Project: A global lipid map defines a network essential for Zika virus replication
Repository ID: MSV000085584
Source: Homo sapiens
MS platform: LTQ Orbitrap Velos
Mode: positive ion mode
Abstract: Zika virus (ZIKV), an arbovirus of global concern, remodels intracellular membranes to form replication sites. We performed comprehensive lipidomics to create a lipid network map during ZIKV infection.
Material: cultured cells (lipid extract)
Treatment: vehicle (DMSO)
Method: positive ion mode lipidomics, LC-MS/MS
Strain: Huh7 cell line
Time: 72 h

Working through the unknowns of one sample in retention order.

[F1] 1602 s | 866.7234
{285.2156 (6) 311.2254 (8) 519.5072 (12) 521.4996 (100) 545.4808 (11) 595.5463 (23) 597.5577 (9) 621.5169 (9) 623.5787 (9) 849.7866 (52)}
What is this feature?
Tentative composition C55H96NO6+.

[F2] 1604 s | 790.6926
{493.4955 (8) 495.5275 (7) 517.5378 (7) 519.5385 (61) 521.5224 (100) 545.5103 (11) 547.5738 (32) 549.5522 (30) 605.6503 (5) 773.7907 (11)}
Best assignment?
The ion is C49H92NO6+. A better scan would help confirm this.

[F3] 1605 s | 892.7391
{293.2556 (4) 311.3267 (16) 545.5592 (7) 547.5701 (100) 548.2638 (5) 571.5870 (4) 621.5988 (34)(C44H77O+) 623.6293 (6) 649.6412 (3) 875.8248 (34)}
Identity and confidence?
Tentative composition C57H98NO6+.

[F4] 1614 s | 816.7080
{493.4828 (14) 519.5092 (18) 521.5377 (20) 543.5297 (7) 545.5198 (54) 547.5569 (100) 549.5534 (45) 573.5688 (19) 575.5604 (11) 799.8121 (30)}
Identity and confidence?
Tentative composition C51H94NO6+.

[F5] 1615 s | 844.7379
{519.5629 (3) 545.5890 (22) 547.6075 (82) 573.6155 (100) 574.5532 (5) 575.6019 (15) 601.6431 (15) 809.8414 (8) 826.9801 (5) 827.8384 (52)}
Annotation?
The ion is C53H98NO6+. A better scan would help confirm this.

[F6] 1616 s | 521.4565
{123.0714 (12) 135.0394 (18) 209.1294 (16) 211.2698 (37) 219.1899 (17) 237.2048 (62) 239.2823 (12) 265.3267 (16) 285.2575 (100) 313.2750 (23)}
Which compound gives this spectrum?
Tentative composition C33H61O4+. Much of the strong signal is not assigned to this ion.

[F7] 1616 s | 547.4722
{121.0577 (7) 135.0613 (12) 209.2249 (7) 219.1538 (14) 237.1930 (47) 265.1975 (11) 293.2201 (8) 311.2592 (100)(C19H35O3+) 339.3032 (13) 473.5760 (8)}
Best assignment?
Tentative composition C35H63O4+.

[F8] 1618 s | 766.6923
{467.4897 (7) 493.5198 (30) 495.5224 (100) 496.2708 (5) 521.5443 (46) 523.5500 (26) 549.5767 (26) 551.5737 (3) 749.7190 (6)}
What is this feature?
Tentative composition C47H92NO6+. A better scan would help confirm this.

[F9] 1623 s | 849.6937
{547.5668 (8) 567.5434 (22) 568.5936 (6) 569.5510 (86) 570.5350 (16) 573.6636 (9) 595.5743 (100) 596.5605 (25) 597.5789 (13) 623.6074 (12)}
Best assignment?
Tentative composition C53H94NaO6+. A better scan would help confirm this.

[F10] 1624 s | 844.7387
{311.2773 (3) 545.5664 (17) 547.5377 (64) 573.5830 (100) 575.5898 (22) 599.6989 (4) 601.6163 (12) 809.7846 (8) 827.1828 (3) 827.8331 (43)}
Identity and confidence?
Tentative composition C53H98NO6+. A better scan would help confirm this.

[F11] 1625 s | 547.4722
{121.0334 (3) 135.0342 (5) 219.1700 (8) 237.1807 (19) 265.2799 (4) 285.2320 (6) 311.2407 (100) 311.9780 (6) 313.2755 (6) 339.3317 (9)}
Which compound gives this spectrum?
The ion is C35H63O4+. A better scan would help confirm this. Much of the strong signal is not assigned to this ion.

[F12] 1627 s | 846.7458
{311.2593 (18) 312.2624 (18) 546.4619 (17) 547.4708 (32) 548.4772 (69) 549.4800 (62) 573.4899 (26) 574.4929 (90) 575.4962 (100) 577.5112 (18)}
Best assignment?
Tentative composition C53H98NO6+. What was isolated is the M+2 isotope of that ion.

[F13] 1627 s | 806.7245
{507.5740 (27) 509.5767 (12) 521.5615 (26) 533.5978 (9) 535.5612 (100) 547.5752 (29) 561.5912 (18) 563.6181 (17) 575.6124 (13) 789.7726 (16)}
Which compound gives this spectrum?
The ion is C50H96NO6+. A better scan would help confirm this.

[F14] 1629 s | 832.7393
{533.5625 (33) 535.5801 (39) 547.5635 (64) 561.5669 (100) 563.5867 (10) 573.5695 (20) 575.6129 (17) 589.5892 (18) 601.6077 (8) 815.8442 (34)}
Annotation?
Tentative composition C52H98NO6+.

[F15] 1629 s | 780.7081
{481.5148 (20) 495.5553 (20) 507.5521 (45)(C35H71O+) 509.5311 (100)(C34H69O2+) 521.5579 (52) 535.5689 (60) 537.5771 (22) 549.5667 (27) 563.5967 (22) 763.7677 (12)}
What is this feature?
Tentative composition C48H94NO6+.

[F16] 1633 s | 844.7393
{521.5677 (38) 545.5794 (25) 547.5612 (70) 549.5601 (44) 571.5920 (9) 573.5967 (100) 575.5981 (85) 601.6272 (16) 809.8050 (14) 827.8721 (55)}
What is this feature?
Tentative composition C53H98NO6+.

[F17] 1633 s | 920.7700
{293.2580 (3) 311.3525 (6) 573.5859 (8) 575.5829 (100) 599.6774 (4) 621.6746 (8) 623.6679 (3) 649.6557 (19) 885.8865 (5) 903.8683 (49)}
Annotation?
Tentative composition C59H102NO6+.

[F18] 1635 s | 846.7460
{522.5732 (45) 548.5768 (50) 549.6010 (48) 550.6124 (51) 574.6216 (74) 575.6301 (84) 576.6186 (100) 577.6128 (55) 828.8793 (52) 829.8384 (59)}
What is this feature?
Tentative composition C53H98NO6+. What was isolated is the M+2 isotope of that ion.

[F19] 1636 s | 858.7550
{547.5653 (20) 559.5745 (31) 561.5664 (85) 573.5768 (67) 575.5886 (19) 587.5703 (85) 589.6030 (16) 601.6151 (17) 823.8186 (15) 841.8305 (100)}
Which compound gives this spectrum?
The ion is C54H100NO6+. A better scan would help confirm this.

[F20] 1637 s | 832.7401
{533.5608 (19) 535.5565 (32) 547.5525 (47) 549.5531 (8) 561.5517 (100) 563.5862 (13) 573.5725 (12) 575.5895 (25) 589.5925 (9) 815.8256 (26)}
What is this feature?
Tentative composition C52H98NO6+.

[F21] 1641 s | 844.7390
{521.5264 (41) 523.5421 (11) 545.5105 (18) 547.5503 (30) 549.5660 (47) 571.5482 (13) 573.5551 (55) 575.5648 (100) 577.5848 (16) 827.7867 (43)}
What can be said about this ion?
Tentative composition C53H98NO6+.

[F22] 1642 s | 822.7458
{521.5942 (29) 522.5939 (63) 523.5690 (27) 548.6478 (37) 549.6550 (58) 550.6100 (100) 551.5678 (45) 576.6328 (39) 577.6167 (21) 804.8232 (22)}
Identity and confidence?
The ion is C51H98NO6+. What was isolated is the M+2 isotope of that ion.

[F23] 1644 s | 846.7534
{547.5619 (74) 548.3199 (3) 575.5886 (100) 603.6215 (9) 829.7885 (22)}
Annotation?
The ion is C53H100NO6+. A better scan would help confirm this.

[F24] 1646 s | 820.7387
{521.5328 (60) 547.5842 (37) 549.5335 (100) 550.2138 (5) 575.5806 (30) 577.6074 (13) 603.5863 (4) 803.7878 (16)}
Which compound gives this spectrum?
The ion is C51H98NO6+. A better scan would help confirm this.

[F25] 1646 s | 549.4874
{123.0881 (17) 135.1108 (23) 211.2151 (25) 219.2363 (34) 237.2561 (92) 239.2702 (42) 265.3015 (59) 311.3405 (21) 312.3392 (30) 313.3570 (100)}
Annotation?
The ion is C35H65O4+. A better scan would help confirm this. Much of the strong signal is not assigned to this ion.

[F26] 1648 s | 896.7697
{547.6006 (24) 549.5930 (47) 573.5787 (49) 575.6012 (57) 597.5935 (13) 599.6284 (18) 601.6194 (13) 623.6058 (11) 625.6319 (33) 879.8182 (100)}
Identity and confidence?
Tentative composition C57H102NO6+.

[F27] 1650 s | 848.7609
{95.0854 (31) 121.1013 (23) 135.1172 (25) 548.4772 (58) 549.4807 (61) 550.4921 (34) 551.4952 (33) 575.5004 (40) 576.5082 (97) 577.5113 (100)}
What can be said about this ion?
The ion is C53H100NO6+. What was isolated is the M+2 isotope of that ion.

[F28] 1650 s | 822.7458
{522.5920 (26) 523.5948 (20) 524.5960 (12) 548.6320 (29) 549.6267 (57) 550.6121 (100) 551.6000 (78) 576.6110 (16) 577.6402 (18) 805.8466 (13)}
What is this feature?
The ion is C51H98NO6+. What was isolated is the M+2 isotope of that ion.

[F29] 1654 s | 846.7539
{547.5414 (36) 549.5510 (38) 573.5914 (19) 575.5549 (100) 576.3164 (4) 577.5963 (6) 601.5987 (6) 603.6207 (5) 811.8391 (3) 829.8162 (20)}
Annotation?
Tentative composition C53H100NO6+. A better scan would help confirm this. Much of the strong signal is not assigned to this ion.

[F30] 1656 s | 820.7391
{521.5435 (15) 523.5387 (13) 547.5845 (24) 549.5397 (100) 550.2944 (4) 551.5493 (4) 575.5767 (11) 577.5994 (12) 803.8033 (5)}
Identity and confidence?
The ion is C51H98NO6+. A better scan would help confirm this. Much of the strong signal is not assigned to this ion.
